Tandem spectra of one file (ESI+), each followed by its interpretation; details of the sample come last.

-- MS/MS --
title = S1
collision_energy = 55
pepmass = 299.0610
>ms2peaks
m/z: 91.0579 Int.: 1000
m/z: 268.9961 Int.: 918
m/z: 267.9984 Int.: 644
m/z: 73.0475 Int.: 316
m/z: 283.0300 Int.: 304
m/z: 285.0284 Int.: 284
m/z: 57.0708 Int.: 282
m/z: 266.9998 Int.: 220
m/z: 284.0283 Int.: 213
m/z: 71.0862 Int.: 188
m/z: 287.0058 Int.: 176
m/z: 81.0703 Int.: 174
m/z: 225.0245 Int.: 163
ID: Best ion formula, uncertain: C22H7N2+. Possibly formed in the source. Some main peaks are unassigned, so the spectrum may be mixed. Elutes at 721 s.

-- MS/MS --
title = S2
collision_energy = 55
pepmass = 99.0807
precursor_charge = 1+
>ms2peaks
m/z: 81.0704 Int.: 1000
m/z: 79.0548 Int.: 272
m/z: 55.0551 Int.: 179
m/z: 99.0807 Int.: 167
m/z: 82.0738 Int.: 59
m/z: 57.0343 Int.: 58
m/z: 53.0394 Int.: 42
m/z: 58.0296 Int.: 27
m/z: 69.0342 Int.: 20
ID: Ion C6H11O+, likely [M+H]+ of C6H10O; structure open. Confidence 0.79. Elutes at 719 s.
Annotated peaks: m/z 53.0394 C4H5+ (loss of C2H6O); m/z 55.0551 C4H7+ (loss of C2H4O); m/z 57.0343 C3H5O+ (loss of C3H6); m/z 81.0704 C6H9+ (loss of H2O); m/z 99.0807 C6H11O+ precursor
Candidates for C6H10O [M+H]+, with the chance of each: 0.25 Cyclohexanone, O=C1CCCCC1; 0.08 3-methylcyclopentanone, CC1CCC(=O)C1; 0.07 4-hexen-3-one, CC=CC(=O)CC; 0.60 something else

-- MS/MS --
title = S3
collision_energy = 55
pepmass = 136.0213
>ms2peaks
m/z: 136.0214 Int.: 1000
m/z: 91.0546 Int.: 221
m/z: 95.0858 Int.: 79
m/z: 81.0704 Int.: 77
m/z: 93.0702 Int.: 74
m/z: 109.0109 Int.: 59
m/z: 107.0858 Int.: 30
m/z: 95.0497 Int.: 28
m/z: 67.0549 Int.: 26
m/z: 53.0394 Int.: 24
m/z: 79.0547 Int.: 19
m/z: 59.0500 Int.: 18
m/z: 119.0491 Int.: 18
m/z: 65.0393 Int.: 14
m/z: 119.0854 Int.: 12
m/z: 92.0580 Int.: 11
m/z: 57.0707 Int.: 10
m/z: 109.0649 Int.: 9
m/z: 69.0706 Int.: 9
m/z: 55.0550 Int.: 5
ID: Best ion formula, uncertain: C7H6NS+. Elutes at 721 s.

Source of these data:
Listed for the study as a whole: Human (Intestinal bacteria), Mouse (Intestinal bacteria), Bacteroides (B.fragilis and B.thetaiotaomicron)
Acquired on: Thermo Q-Exactive HF
Sample metadata: treatment: 13C-labelled inulin tracer; material: microbial cells; time: 24 h; method: Fmoc-derivatization-LC-HRMS; sample source: Human feces
Study: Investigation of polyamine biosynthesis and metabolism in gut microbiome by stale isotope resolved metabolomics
